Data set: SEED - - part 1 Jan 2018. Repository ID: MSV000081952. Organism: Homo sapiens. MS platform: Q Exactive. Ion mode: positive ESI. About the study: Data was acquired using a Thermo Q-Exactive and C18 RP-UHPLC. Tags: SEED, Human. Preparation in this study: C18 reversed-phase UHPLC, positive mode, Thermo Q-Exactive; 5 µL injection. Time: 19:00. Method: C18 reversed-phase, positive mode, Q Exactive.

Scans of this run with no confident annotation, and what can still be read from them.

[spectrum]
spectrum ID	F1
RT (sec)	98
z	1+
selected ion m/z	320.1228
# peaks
70.0653: 3.1
84.0446: 4.5 [C4H6NO+]
88.0392: 16.2 [C3H6NO2+]
116.0707: 3.1
130.0647: 22.5 [C9H8N+]
132.0806: 11.0 [C9H10N+]
143.0454: 13.5 [C5H7N2O3+]
146.0597: 12.4 [C9H8NO+]
158.0832: 3.6
159.0917: 10.7 [C10H11N2+]
170.0588: 3.4
188.0705: 100.0 [C11H10NO2+]
189.0733: 5.6
205.0972: 22.5 [C11H13N2O2+]
243.0755: 5.9 [C13H11N2O3+ (C2H7NO2 lost)]
274.1178: 15.4 [C14H16N3O3+ (CH2O2 lost)]
285.0885: 8.5
286.2704: 3.4
302.1145: 10.6 [C15H16N3O4+ (H2O lost)]
Call: [M+H]+ of C15H17N3O5; a weak lead is NC(CC(=O)NC(Cc1c[nH]c2ccccc12)C(=O)O)C(=O)O or something close to it. Class: Carboxylic acids and derivatives. Confidence 0.52.
Ranked candidates for C15H17N3O5 [M+H]+: NC(CC(=O)NC(Cc1c[nH]c2ccccc12)C(=O)O)C(=O)O: 40% | aspartyltryptophan, NC(CC(=O)O)C(=O)NC(Cc1c[nH]c2ccccc12)C(=O)O: 21% | none of these: 39%

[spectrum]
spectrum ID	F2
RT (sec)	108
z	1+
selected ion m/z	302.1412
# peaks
57.0701: 3.8
70.0655: 31.7 [C4H8N+]
86.0962: 8.3 [C5H12N+]
127.0321: 5.0
131.0813: 6.5
204.8444: 4.9
214.1675: 4.8
228.0690: 100.0 [C10H14NO3S+ (C4H10O lost)]
240.8791: 6.1
246.0787: 26.0 [C10H16NO4S+ (C4H8 lost)]
302.1440: 6.2 [C14H24NO4S+ precursor]
Call: [M+H]+ of C14H23NO4S; a weak lead is Sulfonterol, CC(C)(C)NCC(O)c1ccc(O)c(CS(C)(=O)=O)c1 or something close to it. Confidence 0.68.
Ranked candidates for C14H23NO4S [M+H]+: Sulfonterol, CC(C)(C)NCC(O)c1ccc(O)c(CS(C)(=O)=O)c1: 46% | CC(NC(C)(C)C)C(O)c1ccc(O)c(S(C)(=O)=O)c1 (in silico): 6% | none of these: 48%

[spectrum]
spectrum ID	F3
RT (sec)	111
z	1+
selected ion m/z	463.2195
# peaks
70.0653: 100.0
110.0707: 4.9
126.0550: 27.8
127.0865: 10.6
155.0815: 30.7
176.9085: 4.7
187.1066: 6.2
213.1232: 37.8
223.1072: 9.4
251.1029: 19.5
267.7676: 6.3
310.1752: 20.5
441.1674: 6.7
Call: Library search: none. No confident formula. By mass alone: 155.0815 C7H11N2O2+, 127.0865 C6H11N2O+, 126.0550 C6H8NO2+, 70.0653 C4H8N+.
